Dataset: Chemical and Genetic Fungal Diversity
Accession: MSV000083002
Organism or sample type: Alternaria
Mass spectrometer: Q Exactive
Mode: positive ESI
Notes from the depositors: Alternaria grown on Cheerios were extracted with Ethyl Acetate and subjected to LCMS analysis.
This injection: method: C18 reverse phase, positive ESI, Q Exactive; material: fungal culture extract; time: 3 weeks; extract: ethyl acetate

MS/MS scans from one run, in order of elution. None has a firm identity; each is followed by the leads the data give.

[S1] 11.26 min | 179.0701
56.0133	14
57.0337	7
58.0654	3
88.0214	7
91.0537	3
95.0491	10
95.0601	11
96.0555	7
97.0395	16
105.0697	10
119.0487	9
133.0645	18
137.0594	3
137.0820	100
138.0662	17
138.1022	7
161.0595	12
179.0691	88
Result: C10H11O3+; most likely C10H10O3 as [M+H]+. No structure assigned.

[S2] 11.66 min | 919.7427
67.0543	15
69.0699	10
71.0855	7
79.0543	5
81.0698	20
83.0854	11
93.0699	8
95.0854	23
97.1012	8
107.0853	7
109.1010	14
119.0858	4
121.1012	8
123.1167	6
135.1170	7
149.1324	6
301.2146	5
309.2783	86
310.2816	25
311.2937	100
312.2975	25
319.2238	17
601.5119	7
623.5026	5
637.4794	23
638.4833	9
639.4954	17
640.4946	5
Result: Low-mass fragments fit 149.1324 C11H17+, 135.1170 C10H15+, 123.1167 C9H15+, 121.1012 C9H13+, 109.1010 C8H13+, 107.0853 C8H11+, 97.1012 C7H13+, 95.0854 C7H11+, 93.0699 C7H9+, 83.0854 C6H11+, 81.0698 C6H9+, 79.0543 C6H7+, 71.0855 C5H11+, 69.0699 C5H9+, 67.0543 C5H7+. Formula: undetermined. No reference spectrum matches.

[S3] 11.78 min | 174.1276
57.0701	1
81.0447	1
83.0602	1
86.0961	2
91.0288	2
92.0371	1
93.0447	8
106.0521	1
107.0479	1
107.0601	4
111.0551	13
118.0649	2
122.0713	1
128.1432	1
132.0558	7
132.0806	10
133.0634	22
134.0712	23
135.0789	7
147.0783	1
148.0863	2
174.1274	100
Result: Tentative composition C12H16N+. The call may need more than this one scan.

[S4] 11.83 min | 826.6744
67.0542	15	C5H7+
69.0699	8	C5H9+
79.0543	8	C6H7+
81.0698	24	C6H9+
83.0855	10	C6H11+
91.0542	5	C7H7+
93.0697	15	C7H9+
95.0854	26	C7H11+
97.1011	6	C7H13+
105.0699	5	C8H9+
107.0853	5	C8H11+
109.1010	11	C8H13+
121.1009	7	C9H13+
123.1168	5	C9H15+
133.1012	5	C10H13+
135.1167	7	C10H15+
147.1169	5	C11H15+
171.1162	4	C13H15+
207.1380	5	C13H19O2+
264.2677	13	C18H34N+
307.2623	49	C20H35O2+
308.2681	6
309.2782	100	C20H37O2+
310.2817	14
543.4016	4
544.4084	5
545.4219	8
546.4217	6
Result: Tentative composition C48H92NO9+. Another ion of the same compound would help confirm this. Confidence 0.71.

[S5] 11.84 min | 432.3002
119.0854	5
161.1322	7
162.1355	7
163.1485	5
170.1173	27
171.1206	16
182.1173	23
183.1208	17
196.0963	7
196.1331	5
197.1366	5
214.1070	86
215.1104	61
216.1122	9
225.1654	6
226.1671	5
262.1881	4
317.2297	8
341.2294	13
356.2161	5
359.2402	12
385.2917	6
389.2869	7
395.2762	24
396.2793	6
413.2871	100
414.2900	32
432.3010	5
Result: Low-mass fragments fit 170.1173 C9H16NO2+, 161.1322 C12H17+, 119.0854 C9H11+. Formula: undetermined. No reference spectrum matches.

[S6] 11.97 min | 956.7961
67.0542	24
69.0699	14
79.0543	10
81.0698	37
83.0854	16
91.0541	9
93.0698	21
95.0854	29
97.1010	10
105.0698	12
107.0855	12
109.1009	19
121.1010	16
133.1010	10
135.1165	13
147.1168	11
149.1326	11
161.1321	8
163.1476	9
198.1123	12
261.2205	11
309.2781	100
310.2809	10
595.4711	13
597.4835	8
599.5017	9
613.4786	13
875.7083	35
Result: Low-mass fragments fit 163.1476 C12H19+, 161.1321 C12H17+, 149.1326 C11H17+, 147.1168 C11H15+, 135.1165 C10H15+, 133.1010 C10H13+, 121.1010 C9H13+, 109.1009 C8H13+, 107.0855 C8H11+, 105.0698 C8H9+, 97.1010 C7H13+, 95.0854 C7H11+, 93.0698 C7H9+, 91.0541 C7H7+, 83.0854 C6H11+, 81.0698 C6H9+, 79.0543 C6H7+, 69.0699 C5H9+, 67.0542 C5H7+. Formula: undetermined. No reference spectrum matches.

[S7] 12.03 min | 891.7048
67.0542	47	C5H7+
69.0699	25	C5H9+
71.0855	44	C5H11+
79.0541	28	C6H7+
81.0698	76	C6H9+
83.0854	25	C6H11+
91.0540	23	C7H7+
93.0697	50	C7H9+
95.0854	69	C7H11+
99.0800	40	C6H11O+
105.0698	22	C8H9+
107.0854	36	C8H11+
109.1010	32	C8H13+
121.1011	41	C9H13+
133.1010	23	C10H13+
135.1167	42	C10H15+
147.1167	23	C11H15+
149.1322	27	C11H17+
161.1320	32	C12H17+
163.1478	23	C12H19+
179.1427	43	C12H19O+
243.2102	26	C18H27+
261.2207	53	C18H29O+
277.2158	78	C18H29O2+
597.4861	34
611.4645	59
613.4804	60
891.7024	100	precursor
Result: Tentative composition C55H96NaO7+. Another ion of the same compound would help confirm this. Confidence 0.51.

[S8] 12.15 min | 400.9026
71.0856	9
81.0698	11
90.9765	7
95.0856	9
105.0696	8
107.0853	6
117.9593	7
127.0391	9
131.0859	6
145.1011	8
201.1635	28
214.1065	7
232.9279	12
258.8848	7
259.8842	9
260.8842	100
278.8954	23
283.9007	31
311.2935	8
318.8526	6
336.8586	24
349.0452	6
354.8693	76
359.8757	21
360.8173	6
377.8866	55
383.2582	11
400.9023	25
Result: Low-mass fragments fit 145.1011 C11H13+, 131.0859 C10H11+, 127.0391 C6H7O3+, 107.0853 C8H11+, 105.0696 C8H9+, 95.0856 C7H11+, 81.0698 C6H9+, 71.0856 C5H11+. Formula: undetermined. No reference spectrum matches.

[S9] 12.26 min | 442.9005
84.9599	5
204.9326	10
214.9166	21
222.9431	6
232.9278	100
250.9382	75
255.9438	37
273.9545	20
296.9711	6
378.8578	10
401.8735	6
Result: Reads as inorganic or metal-containing ion. Confidence 0.80.

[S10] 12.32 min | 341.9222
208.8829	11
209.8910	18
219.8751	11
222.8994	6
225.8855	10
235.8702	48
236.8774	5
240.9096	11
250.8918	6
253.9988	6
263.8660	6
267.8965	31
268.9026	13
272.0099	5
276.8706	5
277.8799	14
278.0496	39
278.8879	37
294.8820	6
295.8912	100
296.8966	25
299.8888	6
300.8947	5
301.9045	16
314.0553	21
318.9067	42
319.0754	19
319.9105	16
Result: Reads as inorganic or metal-containing ion. Confidence 0.80.

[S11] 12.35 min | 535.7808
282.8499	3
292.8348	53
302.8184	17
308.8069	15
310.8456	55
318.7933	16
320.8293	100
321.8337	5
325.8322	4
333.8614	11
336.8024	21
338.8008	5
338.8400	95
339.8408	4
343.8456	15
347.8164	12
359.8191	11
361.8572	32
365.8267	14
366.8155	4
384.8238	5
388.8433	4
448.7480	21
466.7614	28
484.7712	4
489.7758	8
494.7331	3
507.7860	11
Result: Reads as inorganic or metal-containing ion. Confidence 0.80.

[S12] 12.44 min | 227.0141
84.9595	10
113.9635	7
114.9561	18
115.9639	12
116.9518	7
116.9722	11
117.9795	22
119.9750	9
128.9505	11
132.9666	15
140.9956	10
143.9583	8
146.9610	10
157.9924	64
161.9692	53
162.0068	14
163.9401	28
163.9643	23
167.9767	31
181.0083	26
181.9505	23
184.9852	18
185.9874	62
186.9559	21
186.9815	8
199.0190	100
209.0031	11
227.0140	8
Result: Reads as inorganic or metal-containing ion. Confidence 0.80.

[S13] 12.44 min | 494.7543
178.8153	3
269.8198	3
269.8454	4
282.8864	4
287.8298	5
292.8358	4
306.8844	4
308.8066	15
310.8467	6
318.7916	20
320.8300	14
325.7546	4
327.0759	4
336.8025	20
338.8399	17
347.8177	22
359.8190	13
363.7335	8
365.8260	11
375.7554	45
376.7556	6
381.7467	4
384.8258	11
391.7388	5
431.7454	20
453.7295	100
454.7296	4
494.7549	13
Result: Reads as inorganic or metal-containing ion. Confidence 0.80.

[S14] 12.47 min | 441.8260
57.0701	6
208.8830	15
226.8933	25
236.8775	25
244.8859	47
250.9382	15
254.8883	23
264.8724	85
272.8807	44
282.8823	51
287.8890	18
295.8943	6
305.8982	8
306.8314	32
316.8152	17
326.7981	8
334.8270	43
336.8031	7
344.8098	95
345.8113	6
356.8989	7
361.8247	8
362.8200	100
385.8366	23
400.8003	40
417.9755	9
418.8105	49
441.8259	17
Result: Reads as inorganic or metal-containing ion. Confidence 0.80.

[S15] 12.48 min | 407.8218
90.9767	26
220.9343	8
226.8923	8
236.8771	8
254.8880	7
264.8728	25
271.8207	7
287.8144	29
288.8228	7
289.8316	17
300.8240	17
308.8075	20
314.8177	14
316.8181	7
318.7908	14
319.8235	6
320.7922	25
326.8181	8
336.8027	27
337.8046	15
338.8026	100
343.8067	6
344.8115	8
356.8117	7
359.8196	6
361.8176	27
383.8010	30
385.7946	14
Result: Reads as inorganic or metal-containing ion. Confidence 0.80.

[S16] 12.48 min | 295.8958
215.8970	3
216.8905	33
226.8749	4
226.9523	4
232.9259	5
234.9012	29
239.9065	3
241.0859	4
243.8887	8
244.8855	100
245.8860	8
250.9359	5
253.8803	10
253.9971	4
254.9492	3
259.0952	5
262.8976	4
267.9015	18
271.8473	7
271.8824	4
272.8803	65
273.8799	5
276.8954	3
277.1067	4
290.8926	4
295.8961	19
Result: Reads as inorganic or metal-containing ion. Confidence 0.80.
